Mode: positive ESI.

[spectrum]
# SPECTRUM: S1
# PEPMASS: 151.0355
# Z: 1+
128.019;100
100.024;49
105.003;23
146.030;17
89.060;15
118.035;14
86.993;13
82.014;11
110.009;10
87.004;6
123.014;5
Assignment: Reads as magnesium adduct ion (MgC5H7N2O2+). (p = 0.79). It comes off at 39 s.

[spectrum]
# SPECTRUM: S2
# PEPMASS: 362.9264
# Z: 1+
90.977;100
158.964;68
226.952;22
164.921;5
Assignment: Reads as salt cluster ion (C5H5O10Na6+). (p = 0.94). It comes off at 42 s.

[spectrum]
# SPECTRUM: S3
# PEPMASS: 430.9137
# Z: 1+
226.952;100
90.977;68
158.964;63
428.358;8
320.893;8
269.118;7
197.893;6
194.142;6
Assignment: Reads as inorganic or metal-containing ion. (p = 0.80). It comes off at 42 s.

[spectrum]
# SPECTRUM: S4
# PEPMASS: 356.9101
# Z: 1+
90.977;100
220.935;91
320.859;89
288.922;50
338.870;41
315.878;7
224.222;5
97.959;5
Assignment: Reads as inorganic or metal-containing ion. (p = 0.80). It comes off at 42 s.

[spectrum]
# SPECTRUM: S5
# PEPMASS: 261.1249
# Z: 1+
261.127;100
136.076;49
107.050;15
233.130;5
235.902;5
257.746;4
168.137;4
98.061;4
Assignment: Mass differences fit CO to 233.130. It comes off at 43 s.

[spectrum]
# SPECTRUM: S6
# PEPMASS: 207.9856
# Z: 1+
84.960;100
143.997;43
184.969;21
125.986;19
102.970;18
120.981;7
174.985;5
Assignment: Reads as inorganic or metal-containing ion. (p = 0.80). It comes off at 44 s.

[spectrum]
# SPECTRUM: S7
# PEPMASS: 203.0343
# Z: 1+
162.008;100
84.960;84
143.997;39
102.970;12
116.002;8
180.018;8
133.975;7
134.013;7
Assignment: Reads as calcium adduct ion (CaC5H11N2O4+). (p = 0.66). It comes off at 44 s.

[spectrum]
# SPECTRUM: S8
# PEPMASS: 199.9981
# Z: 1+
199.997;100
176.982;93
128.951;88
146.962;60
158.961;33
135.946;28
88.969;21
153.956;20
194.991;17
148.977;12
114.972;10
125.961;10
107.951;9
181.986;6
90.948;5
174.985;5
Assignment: Reads as inorganic or metal-containing ion. (p = 0.80). It comes off at 44 s.

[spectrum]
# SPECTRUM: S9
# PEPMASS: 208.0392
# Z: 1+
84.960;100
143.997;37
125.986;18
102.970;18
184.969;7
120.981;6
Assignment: Reads as calcium adduct ion (CaC7H10N3O2+). (p = 0.80). It comes off at 45 s.

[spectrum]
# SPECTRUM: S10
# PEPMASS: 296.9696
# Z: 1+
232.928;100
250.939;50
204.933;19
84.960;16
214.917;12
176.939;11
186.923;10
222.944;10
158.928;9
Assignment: Reads as inorganic or metal-containing ion. (p = 0.80). It comes off at 45 s.

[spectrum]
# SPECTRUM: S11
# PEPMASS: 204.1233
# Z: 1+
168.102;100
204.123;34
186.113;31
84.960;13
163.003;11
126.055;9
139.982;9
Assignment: Best ion formula, uncertain: C9H18NO4+. This spectrum alone may not be enough to confirm it. (p = 0.79). It comes off at 46 s.
Peak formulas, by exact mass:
204.123 = C9H18NO4+ precursor
186.113 = C9H16NO3+ loss of H2O
168.102 = C9H14NO2+ loss of 2 H2O
126.055 = C6H8NO2+ loss of C3H10O2

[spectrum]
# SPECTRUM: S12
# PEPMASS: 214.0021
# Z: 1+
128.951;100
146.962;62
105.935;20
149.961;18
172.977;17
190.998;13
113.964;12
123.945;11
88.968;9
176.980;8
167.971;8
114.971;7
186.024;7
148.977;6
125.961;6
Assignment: Reads as inorganic or metal-containing ion. (p = 0.80). It comes off at 48 s.

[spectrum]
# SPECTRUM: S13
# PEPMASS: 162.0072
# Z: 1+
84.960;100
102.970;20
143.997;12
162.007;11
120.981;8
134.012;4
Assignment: Reads as inorganic or metal-containing ion. (p = 0.80). It comes off at 49 s.

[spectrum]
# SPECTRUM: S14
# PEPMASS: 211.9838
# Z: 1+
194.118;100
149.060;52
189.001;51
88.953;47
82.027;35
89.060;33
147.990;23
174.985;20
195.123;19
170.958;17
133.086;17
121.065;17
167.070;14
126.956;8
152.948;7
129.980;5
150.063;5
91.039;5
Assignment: Unassigned. It comes off at 50 s.

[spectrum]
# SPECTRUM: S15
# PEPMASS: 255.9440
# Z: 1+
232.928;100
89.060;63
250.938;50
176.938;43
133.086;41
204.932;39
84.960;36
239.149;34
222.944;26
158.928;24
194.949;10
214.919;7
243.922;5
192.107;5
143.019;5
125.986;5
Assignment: Reads as inorganic or metal-containing ion. (p = 0.80). It comes off at 55 s.

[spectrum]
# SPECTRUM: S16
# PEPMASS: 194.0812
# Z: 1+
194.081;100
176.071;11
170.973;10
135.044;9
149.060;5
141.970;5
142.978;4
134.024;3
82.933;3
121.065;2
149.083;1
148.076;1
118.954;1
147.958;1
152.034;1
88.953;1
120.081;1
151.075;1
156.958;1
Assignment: C10H12NO3+; most likely C10H11NO3 as [M+H]+. No structure assigned. (p = 0.76). It comes off at 56 s.
Peak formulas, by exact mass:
194.081 = C10H12NO3+ precursor
176.071 = C10H10NO2+ loss of H2O
152.034 = C7H6NO3+ loss of C3H6
151.075 = C9H11O2+ loss of HNCO
149.060 = C9H9O2+ loss of CH3NO
148.076 = C9H10NO+ loss of CH2O2
135.044 = C8H7O2+ loss of C2H5NO
134.024 = C7H4NO2+ loss of C3H8O
121.065 = C8H9O+ loss of C2H3NO2
120.081 = C8H10N+ loss of C2H2O3

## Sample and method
Mass spectrometer: Q-Exactive
Sample: run type: pooled QC
Project: DOM Scripps Pier - 02162016 - concentration
